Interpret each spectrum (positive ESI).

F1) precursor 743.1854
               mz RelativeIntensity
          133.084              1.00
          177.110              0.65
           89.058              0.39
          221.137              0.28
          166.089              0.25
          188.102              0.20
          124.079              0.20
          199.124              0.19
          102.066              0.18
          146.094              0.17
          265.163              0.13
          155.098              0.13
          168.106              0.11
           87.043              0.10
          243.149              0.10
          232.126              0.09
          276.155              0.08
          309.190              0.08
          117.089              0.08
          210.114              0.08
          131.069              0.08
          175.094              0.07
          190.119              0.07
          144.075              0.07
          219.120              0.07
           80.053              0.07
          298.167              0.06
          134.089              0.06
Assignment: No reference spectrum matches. No confident formula. Low-mass fragments fit 89.058 C4H9O2+, 87.043 C4H7O2+. Possible markers: 89.058 (polyethylene glycol unit). RT 290 s.

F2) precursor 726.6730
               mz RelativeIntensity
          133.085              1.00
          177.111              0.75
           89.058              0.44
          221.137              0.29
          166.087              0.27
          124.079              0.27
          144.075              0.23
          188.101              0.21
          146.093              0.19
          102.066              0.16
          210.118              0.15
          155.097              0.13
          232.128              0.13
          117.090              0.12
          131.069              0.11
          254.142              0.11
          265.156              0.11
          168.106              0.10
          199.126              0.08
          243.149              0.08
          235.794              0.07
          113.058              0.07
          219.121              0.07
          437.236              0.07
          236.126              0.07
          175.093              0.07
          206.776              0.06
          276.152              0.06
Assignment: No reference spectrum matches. No confident formula. Low-mass fragments fit 89.058 C4H9O2+. Possible markers: 89.058 (polyethylene glycol unit). RT 289 s.

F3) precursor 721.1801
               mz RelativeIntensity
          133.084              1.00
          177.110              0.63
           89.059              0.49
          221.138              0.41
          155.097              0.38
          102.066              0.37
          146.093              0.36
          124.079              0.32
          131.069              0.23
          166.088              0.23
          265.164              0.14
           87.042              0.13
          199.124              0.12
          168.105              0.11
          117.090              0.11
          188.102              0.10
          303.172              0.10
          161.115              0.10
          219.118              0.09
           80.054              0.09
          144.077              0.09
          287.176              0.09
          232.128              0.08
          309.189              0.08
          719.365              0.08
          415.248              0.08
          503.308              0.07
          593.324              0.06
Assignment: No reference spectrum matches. No confident formula. Low-mass fragments fit 89.059 C4H9O2+, 87.042 C4H7O2+. Possible markers: 89.059 (polyethylene glycol unit). RT 290 s.

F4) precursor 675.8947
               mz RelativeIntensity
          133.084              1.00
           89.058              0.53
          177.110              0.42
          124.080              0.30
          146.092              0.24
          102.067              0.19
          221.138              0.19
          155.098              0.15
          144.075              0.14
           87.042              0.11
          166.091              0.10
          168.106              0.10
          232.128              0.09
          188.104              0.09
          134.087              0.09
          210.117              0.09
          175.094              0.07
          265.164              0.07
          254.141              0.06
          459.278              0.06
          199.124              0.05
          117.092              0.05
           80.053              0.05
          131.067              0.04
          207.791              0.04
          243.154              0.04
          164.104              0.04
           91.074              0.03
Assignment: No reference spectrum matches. No confident formula. Low-mass fragments fit 89.058 C4H9O2+, 87.042 C4H7O2+. Possible markers: 89.058 (polyethylene glycol unit). RT 287 s.

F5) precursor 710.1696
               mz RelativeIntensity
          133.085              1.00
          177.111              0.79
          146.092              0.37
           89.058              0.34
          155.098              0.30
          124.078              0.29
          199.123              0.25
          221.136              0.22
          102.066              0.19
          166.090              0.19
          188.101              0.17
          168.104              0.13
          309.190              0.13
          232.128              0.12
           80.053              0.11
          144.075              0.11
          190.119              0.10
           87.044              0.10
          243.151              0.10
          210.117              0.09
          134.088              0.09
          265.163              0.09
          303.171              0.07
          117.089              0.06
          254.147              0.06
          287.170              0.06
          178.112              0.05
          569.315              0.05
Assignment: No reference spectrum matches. No confident formula. Low-mass fragments fit 89.058 C4H9O2+, 87.044 C4H7O2+. Possible markers: 89.058 (polyethylene glycol unit). RT 289 s.

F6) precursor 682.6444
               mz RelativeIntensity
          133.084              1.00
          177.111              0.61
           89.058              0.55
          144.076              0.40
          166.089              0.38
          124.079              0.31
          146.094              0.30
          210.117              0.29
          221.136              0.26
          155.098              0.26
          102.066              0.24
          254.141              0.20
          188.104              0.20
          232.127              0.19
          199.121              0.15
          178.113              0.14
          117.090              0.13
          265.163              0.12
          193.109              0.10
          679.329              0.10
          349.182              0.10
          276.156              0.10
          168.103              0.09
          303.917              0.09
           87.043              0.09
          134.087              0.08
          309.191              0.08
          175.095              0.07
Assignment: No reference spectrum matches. No confident formula. Low-mass fragments fit 89.058 C4H9O2+, 87.043 C4H7O2+. Possible markers: 89.058 (polyethylene glycol unit). RT 286 s.

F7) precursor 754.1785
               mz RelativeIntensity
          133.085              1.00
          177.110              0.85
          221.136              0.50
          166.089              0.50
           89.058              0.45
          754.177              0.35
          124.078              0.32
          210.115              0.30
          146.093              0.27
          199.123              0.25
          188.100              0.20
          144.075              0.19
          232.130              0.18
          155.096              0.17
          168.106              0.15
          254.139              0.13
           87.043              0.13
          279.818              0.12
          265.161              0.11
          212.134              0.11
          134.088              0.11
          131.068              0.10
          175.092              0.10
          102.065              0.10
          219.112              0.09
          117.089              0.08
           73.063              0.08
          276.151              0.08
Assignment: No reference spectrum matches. No confident formula. Low-mass fragments fit 89.058 C4H9O2+, 87.043 C4H7O2+. Possible markers: 89.058 (polyethylene glycol unit). RT 290 s.

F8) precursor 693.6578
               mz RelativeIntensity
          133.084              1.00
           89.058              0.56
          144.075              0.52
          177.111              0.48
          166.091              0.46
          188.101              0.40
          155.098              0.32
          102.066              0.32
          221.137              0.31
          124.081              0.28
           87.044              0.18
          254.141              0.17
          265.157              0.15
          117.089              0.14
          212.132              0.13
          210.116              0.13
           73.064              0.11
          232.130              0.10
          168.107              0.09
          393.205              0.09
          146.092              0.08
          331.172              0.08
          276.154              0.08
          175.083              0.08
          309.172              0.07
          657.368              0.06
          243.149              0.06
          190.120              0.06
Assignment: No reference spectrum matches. No confident formula. Low-mass fragments fit 89.058 C4H9O2+, 87.044 C4H7O2+. Possible markers: 89.058 (polyethylene glycol unit). RT 287 s.

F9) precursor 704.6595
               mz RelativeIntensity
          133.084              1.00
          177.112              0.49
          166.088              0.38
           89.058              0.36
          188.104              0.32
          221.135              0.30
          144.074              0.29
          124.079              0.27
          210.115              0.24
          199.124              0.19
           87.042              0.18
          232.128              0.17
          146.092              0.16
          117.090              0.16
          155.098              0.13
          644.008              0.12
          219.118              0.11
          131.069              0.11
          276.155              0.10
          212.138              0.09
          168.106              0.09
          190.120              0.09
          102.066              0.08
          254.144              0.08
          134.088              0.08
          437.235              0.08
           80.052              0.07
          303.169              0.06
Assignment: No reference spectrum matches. No confident formula. Low-mass fragments fit 89.058 C4H9O2+, 87.042 C4H7O2+. Possible markers: 89.058 (polyethylene glycol unit). RT 288 s.

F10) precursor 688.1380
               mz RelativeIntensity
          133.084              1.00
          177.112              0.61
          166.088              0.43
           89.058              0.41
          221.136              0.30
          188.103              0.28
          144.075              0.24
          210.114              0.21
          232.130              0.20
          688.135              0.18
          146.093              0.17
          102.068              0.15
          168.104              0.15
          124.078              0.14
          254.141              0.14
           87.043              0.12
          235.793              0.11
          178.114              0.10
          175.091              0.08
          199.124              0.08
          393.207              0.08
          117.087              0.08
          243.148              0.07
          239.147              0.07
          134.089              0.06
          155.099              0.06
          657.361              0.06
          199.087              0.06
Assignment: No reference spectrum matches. No confident formula. Low-mass fragments fit 89.058 C4H9O2+, 87.043 C4H7O2+. Possible markers: 89.058 (polyethylene glycol unit). RT 286 s.

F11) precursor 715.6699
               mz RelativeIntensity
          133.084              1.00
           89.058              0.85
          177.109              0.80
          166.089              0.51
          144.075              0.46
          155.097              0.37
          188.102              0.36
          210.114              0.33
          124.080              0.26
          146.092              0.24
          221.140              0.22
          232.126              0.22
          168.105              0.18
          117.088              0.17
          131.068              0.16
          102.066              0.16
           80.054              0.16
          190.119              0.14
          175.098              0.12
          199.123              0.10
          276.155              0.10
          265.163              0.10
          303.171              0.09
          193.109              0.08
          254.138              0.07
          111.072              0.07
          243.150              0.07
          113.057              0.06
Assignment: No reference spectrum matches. No confident formula. Low-mass fragments fit 89.058 C4H9O2+. Possible markers: 89.058 (polyethylene glycol unit). RT 289 s.

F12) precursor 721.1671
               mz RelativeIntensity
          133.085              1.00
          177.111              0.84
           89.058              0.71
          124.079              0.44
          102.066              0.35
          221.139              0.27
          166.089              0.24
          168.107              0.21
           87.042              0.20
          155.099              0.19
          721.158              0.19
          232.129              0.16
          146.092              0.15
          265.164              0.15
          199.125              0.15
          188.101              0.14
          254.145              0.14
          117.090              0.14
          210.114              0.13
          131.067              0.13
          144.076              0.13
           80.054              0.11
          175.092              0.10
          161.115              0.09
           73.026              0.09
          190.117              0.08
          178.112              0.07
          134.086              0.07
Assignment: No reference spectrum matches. No confident formula. Low-mass fragments fit 89.058 C4H9O2+, 87.042 C4H7O2+, 73.026 C3H5O2+. Possible markers: 89.058 (polyethylene glycol unit). RT 289 s.

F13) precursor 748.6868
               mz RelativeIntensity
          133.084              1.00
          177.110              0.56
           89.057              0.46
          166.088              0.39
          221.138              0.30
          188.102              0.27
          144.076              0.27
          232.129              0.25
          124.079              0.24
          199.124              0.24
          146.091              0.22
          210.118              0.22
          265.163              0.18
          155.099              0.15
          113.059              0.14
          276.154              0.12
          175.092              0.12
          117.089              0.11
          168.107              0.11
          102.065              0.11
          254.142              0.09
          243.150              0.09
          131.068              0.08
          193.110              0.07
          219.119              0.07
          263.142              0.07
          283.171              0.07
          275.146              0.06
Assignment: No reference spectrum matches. No confident formula. Low-mass fragments fit 89.057 C4H9O2+. Possible markers: 89.057 (polyethylene glycol unit). RT 291 s.

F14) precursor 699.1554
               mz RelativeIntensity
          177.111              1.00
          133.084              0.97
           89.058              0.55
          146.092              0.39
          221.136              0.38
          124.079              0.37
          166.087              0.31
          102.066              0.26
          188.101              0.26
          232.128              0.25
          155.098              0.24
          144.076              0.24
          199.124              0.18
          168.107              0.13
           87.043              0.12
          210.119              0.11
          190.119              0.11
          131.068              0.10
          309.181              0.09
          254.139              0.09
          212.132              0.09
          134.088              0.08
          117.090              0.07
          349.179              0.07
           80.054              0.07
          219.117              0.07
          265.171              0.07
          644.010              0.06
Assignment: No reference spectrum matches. No confident formula. Low-mass fragments fit 89.058 C4H9O2+, 87.043 C4H7O2+. Possible markers: 89.058 (polyethylene glycol unit). RT 287 s.

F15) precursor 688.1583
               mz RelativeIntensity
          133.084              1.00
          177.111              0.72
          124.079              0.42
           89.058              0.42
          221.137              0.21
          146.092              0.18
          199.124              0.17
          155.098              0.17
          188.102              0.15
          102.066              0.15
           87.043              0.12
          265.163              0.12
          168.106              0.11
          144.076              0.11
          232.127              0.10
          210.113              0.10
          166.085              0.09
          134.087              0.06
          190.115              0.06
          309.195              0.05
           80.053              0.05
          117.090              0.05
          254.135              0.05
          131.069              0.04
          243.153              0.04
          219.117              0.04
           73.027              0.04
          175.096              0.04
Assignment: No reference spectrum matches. No confident formula. Low-mass fragments fit 89.058 C4H9O2+, 87.043 C4H7O2+. Possible markers: 89.058 (polyethylene glycol unit). RT 287 s.

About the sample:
Sample origin: Homo sapiens
Acquired on: maXis
Preparation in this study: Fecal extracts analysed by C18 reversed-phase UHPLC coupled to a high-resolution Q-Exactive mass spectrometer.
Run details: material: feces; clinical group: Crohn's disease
Data set: IBD Severity Part 2 Human Samples
MassIVE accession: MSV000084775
